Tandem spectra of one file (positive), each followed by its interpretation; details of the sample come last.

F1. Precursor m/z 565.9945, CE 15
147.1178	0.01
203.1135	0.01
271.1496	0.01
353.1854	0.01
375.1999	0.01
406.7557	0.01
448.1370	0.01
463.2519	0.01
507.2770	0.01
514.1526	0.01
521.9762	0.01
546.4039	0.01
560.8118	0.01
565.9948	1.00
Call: Likely multiply charged ion. This ion alone may not settle the call. The spectrum may be mixed. It comes off at 8.8 min.

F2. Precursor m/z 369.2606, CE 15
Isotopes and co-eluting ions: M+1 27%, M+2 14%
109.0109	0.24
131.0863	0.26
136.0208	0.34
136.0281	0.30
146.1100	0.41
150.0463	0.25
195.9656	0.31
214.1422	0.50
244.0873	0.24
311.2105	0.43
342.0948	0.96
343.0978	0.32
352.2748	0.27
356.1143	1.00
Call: By mass alone: 131.0863 C10H11+. It comes off at 9.8 min.

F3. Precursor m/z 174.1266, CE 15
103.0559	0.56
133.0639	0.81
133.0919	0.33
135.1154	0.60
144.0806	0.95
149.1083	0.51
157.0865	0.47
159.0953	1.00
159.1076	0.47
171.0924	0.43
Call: Composition C12H16N+; not identified further. This scan alone may not settle the call. Some main peaks are unassigned, so the spectrum may be mixed. The spectrum may be mixed. It comes off at 10.0 min.

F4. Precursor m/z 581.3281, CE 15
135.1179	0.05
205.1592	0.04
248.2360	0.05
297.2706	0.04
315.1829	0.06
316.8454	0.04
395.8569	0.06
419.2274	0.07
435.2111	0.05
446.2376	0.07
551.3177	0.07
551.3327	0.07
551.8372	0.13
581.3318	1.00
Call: Precursor loses CH2O to 551.3177. By mass alone: 135.1179 C10H15+. The spectrum may be mixed. It comes off at 9.0 min.

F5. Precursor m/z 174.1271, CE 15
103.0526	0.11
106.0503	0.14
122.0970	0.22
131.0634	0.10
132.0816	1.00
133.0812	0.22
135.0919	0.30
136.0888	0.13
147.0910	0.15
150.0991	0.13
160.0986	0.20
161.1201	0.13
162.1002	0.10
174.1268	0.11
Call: Composition C12H16N+; not identified further. This scan alone may not settle the call. Some main peaks are unassigned, so the spectrum may be mixed. The spectrum may be mixed. It comes off at 11.5 min.

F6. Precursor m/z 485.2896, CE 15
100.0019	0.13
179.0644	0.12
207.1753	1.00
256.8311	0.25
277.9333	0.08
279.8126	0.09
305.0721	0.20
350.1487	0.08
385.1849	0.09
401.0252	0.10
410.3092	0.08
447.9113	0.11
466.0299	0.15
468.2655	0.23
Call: By mass alone: 100.0019 C3H2NO3+. The spectrum may be mixed. It comes off at 8.7 min.

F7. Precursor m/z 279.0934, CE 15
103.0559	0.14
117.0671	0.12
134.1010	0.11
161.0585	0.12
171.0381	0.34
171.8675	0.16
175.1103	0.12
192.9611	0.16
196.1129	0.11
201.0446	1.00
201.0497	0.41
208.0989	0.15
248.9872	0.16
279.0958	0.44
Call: Composition C18H16OP+; not identified further. Some main peaks are unassigned, so the spectrum may be mixed. The spectrum may be mixed. It comes off at 8.3 min.

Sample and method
Acquired on: Waters SYNAPT G2-S
